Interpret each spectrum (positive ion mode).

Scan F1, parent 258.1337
# above 50% of base peak
69.070 [C5H9+]	144.066 [C6H10NO3+]	212.128 [C11H18NO3+]	214.123	258.133 [precursor]
# 15-50%
86.096 [C5H12N+]	181.089	212.107	240.102
# below 15%
70.065 [C4H8N+]	73.065 [C4H9O+]	84.044 [C4H6NO+]	115.075 [C6H11O2+]	156.066 [C7H10NO3+]
Best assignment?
C12H20NO5+; most likely C12H19NO5 as [M+H]+. No structure assigned. Likely class: Carboxylic acids and derivatives. Retention time: 2.8 min.
Candidates for C12H19NO5 [M+H]+, with the chance of each: CCC(C)C(C(=O)O)N1CC(C(=O)OC)CC1=O: 11%; other: 89%

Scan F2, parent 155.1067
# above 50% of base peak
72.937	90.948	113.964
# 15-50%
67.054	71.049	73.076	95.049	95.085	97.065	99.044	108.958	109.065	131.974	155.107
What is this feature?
C9H15O2+; most likely C9H14O2 as [M+H]+. No structure assigned. Retention time: 2.8 min.

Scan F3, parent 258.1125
# above 50% of base peak
258.112 [precursor]
# 15-50%
214.123 [C14H16NO+]
# below 15%
69.070 [C5H9+]	70.065 [C4H8N+]	72.081 [C4H10N+]	86.096	130.086	144.065 [C6H10NO3+]	181.088 [C13H11N+•]	198.076	201.168	212.107 [C14H14NO+]	212.128	240.102 [C15H14NO2+]
Annotation?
C15H16NO3+; most likely C15H15NO3 as [M+H]+. No structure assigned. Retention time: 2.8 min.

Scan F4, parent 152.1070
# above 50% of base peak
134.060	152.107 [precursor]
# 15-50%
109.052 [C6H7NO+•]	110.060 [C6H8NO+]
# below 15%
78.034 [C5H4N+]	79.054 [C6H7+]	82.065 [C5H8N+]	96.044 [C5H6NO+]	96.081	106.065 [C7H8N+]	116.049	122.060 [C7H8NO+]	123.068	124.076 [C7H10NO+]
Best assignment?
C9H14NO+; most likely C9H13NO as [M+H]+. No structure assigned. Retention time: 2.8 min.

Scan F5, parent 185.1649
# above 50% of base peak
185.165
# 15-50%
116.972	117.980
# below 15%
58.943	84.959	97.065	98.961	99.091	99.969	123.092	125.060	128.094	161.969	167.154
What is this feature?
Mass differences fit H2O to 167.154. Low-mass fragments fit 167.154 C10H19N2+, 99.091 C5H11N2+, 97.065 C6H9O+. Retention time: 2.9 min.

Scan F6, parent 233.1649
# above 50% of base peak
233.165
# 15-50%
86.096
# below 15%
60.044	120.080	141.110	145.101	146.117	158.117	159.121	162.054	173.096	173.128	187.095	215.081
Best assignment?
Best ion formula, uncertain: C14H21N2O+. Retention time: 2.9 min.

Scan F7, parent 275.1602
# above 50% of base peak
84.044 [C4H6NO+]	86.096 [C5H12N+]	87.100	132.102 [C6H14NO2+]	133.105
# 15-50%
72.081 [C4H10N+]	85.048	144.065 [C6H10NO3+]	145.069	259.137
# below 15%
73.084	116.070 [C5H10NO2+]	199.116	213.131
Which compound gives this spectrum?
C12H23N2O5+; most likely C12H22N2O5 as [M+H]+. No structure assigned. Likely class: Carboxylic acids and derivatives. This scan alone may not settle the call. Retention time: 2.9 min.
Candidates for C12H22N2O5 [M+H]+, with the chance of each: COC(=O)C(N)CCC(=O)NC(C(=O)OC)C(C)C (in silico): 13%; other: 87%

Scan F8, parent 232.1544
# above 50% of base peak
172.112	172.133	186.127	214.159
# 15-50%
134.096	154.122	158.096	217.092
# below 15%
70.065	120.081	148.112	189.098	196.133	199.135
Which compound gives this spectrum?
Ion formula C11H22NO4+; adduct and structure open. This scan alone may not settle the call. Retention time: 3.0 min.

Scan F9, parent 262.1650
# above 50% of base peak
163.123	184.133 [C10H18NO2+]
# 15-50%
100.075	147.104	226.144 [C12H20NO3+]	244.096	244.133
# below 15%
70.065	72.081	166.122 [C10H16NO+]	188.106	202.086	216.102	244.169
Identity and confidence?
Best ion formula, uncertain: C12H24NO5+. This spectrum alone may not be enough to confirm it. Retention time: 3.0 min.

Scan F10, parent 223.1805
# above 50% of base peak
195.149 [C11H19N2O+]	205.134	206.154 [C13H20NO+]	223.181 [precursor]
# 15-50%
59.049 [C3H7O+]	89.060	93.070 [C7H9+]	96.081 [C6H10N+]	107.085 [C8H11+]	135.080 [C9H11O+]	155.975	163.112 [C11H15O+]	164.107 [C10H14NO+]	194.154 [C12H20NO+]
Identity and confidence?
C13H23N2O+; most likely C13H22N2O as [M+H]+. No structure assigned. Retention time: 3.0 min.

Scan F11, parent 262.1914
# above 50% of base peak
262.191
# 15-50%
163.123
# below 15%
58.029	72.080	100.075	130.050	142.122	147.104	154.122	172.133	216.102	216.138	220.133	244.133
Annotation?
Low-mass fragments fit 163.123 C10H15N2+, 154.122 C9H16NO+, 142.122 C8H16NO+, 100.075 C5H10NO+, 72.080 C4H10N+, 58.029 C2H4NO+. Candidate ion formulas, none certain: C15H24N3O+ (score 0.33, explains 58%). Retention time: 3.0 min.

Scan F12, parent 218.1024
# above 50% of base peak
99.044 [C5H7O2+]	183.102
# 15-50%
84.044 [C4H6NO+]	116.071 [C5H10NO2+]	144.065 [C6H10NO3+]	155.107	165.091
# below 15%
71.049 [C4H7O+]	95.085 [C7H11+]	98.060 [C5H8NO+]	123.080 [C8H11O+]	127.075 [C7H11O2+]	137.096	141.091 [C8H13O2+]
Identity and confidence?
C9H16NO5+; most likely C9H15NO5 as [M+H]+. No structure assigned. Likely class: Carboxylic acids and derivatives. Retention time: 3.0 min.
Candidates for C9H15NO5 [M+H]+, with the chance of each: dimethyl (2S)-2-acetamidopentanedioate, COC(=O)CCC(NC(C)=O)C(=O)OC: 45%; 2-(butanoylamino)pentanedioic acid, CCCC(=O)NC(CCC(=O)O)C(=O)O: 16%; other: 39%

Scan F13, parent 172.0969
# above 50% of base peak
70.065 [C4H8N+]
# 15-50%
107.950	112.075 [C6H10NO+]	125.961	130.966	148.977
# below 15%
71.929	72.937	89.940	98.060 [C5H8NO+]	126.128	130.086 [C6H12NO2+]	140.070 [C7H10NO2+]	172.097 [precursor]
What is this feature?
C8H14NO3+; most likely C8H13NO3 as [M+H]+. No structure assigned. Retention time: 3.0 min.

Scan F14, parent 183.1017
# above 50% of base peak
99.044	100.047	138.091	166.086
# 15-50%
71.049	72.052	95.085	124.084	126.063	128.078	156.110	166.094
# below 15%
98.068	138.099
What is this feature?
Ion formula C10H15O3+; adduct and structure open. May be an in-source fragment. Some main peaks are unassigned, so the spectrum may be mixed. Retention time: 3.1 min.

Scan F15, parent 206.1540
# above 50% of base peak
179.081	189.102	190.122 [C12H16NO+]
# 15-50%
105.070 [C8H9+]	119.085 [C9H11+]	147.080 [C10H11O+]	149.096 [C10H13O+]	150.079	161.096 [C11H13O+]	162.127 [C11H16N+]
# below 15%
91.054 [C7H7+]	133.101 [C10H13+]	172.112 [C12H14N+]	189.091
Which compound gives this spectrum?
Best ion formula, uncertain: C13H20NO+. This ion alone may not settle the call. Retention time: 3.1 min.

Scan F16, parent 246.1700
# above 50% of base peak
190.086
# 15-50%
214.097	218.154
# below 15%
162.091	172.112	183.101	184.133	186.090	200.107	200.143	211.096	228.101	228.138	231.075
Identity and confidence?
Best ion formula, uncertain: C12H24NO4+. This scan alone may not settle the call. Retention time: 3.1 min.

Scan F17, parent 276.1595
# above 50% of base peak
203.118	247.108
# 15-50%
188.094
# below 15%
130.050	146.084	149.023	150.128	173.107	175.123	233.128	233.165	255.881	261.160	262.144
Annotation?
Likely calcium adduct ion: CaC10H26N3O3+. Retention time: 3.1 min.

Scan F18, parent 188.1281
# above 50% of base peak
74.023 [C2H4NO2+]
# 15-50%
55.054 [C4H7+]	71.085 [C5H11+]	99.080 [C6H11O+]	115.111 [C7H15O+]	142.122 [C8H16NO+]
# below 15%
69.070	84.044	97.101 [C7H13+]	188.128 [precursor]
Which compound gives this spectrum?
[M+H]+ of C9H17NO3; best candidate, uncertain: 2-amino-4-oxononanoic acid, CCCCCC(=O)CC(N)C(=O)O. Likely class: Carboxylic acids and derivatives. Retention time: 3.1 min.
Candidates for C9H17NO3 [M+H]+, with the chance of each: 2-amino-4-oxononanoic acid, CCCCCC(=O)CC(N)C(=O)O: 70%; other: 30%

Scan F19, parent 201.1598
# above 50% of base peak
72.044 [C3H6NO+]	99.044 [C5H7O2+]	169.134 [C9H17N2O+]	201.160 [precursor]
# 15-50%
71.049 [C4H7O+]	98.096 [C6H12N+]	137.096 [C9H13O+]	155.107 [C9H15O2+]	183.102
# below 15%
97.065 [C6H9O+]	123.080 [C8H11O+]	125.060	127.075 [C7H11O2+]	165.091
Best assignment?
Best ion formula, uncertain: C10H21N2O2+. Retention time: 3.1 min.

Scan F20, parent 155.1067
# above 50% of base peak
99.044 [C5H7O2+]
# 15-50%
71.049 [C4H7O+]	72.937	90.948	113.963	155.107 [precursor]
# below 15%
67.054 [C5H7+]	81.070 [C6H9+]	85.076	95.085 [C7H11+]	97.065 [C6H9O+]	108.958	109.101 [C8H13+]	131.974
Annotation?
C9H15O2+; most likely C9H14O2 as [M+H]+. No structure assigned. Retention time: 3.2 min.

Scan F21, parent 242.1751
# above 50% of base peak
70.065 [C4H8N+]
# 15-50%
182.081	242.175 [precursor]
# below 15%
72.080 [C4H10N+]	122.060 [C7H8NO+]	128.034 [C5H6NO3+]	136.076	150.055	154.086 [C8H12NO2+]	164.071	168.065	184.133 [C10H18NO2+]	224.092	224.164 [C13H22NO2+]
Best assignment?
C13H24NO3+; most likely C13H23NO3 as [M+H]+. No structure assigned. Retention time: 3.2 min.

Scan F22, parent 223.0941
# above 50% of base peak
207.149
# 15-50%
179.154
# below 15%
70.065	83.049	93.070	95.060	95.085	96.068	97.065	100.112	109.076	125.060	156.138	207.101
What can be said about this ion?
Ion formula C10H16NaO4+; adduct and structure open. This ion alone may not settle the call. Some main peaks are unassigned, so the spectrum may be mixed. Retention time: 3.2 min.

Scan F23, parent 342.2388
# above 50% of base peak
342.239 [precursor]
# below 15%
72.080 [C4H10N+]	85.076 [C4H9N2+]	95.085 [C7H11+]	100.075 [C5H10NO+]	109.101 [C8H13+]	184.144 [C9H18N3O+]	242.175 [C13H24NO3+]	243.170 [C12H23N2O3+]	271.202 [C14H27N2O3+]	296.234	306.207	314.244	324.217
What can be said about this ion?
C17H32N3O4+; most likely C17H31N3O4 as [M+H]+. No structure assigned. Retention time: 3.2 min.

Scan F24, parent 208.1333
# above 50% of base peak
208.133 [precursor]
# below 15%
84.959	102.970	107.073 [C7H9N+•]	120.080 [C8H10N+]	136.112 [C9H14N+]	149.060 [C9H9O2+]	150.128 [C10H16N+]	162.091 [C10H12NO+]	165.078 [C9H11NO2+•]	166.086 [C9H12NO2+]	176.070	190.086	190.122 [C12H16NO+]
What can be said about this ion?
Ion formula C12H18NO2+; adduct and structure open. Retention time: 3.2 min.

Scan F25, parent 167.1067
# above 50% of base peak
84.959	85.065 [C5H9O+]	125.096 [C8H13O+]
# 15-50%
107.085 [C8H11+]	149.096 [C10H13O+]	167.106 [precursor]
# below 15%
79.054 [C6H7+]	81.070 [C6H9+]	84.044	91.054 [C7H7+]	102.970	105.070 [C8H9+]	109.065 [C7H9O+]	131.085 [C10H11+]
What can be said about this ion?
C10H15O2+; most likely C10H14O2 as [M+H]+. No structure assigned. Retention time: 3.3 min.

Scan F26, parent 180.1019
# above 50% of base peak
120.081 [C8H10N+]	134.096 [C9H12N+]	152.107 [C9H14NO+]	162.128	180.102 [precursor]
# 15-50%
58.065 [C3H8N+]	92.049 [C6H6N+]	93.070 [C7H9+]	107.085 [C8H11+]	110.060 [C6H8NO+]	121.101 [C9H13+]	124.076 [C7H10NO+]	135.117	163.112
Best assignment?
Ion formula C10H14NO2+; adduct and structure open. Retention time: 3.3 min.

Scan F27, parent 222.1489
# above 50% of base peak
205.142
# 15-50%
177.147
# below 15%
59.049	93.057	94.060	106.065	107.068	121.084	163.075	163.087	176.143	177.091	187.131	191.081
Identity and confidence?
Ion formula C13H20NO2+; adduct and structure open. This scan alone may not settle the call. Some main peaks are unassigned, so the spectrum may be mixed. Retention time: 3.3 min.

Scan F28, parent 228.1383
# above 50% of base peak
198.128 [C14H16N+]	228.138 [precursor]
# below 15%
55.934	70.065 [C4H8N+]	93.057	114.055	114.971	118.967	119.975	147.080 [C10H11O+]	154.123	163.940	163.965	181.951
Which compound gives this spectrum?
Best ion formula, uncertain: C15H18NO+. Retention time: 3.3 min.

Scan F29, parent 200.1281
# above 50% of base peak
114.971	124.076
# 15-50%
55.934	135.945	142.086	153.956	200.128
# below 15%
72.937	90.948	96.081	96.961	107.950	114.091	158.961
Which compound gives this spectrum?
Best ion formula, uncertain: C10H18NO3+. This ion alone may not settle the call. Some main peaks are unassigned, so the spectrum may be mixed. Retention time: 3.4 min.

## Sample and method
Mass spectrometer: Orbitrap Fusion Lumos
Sample metadata: method: positive mode, MS2, Orbitrap Fusion Lumos; material: algal extract
Study: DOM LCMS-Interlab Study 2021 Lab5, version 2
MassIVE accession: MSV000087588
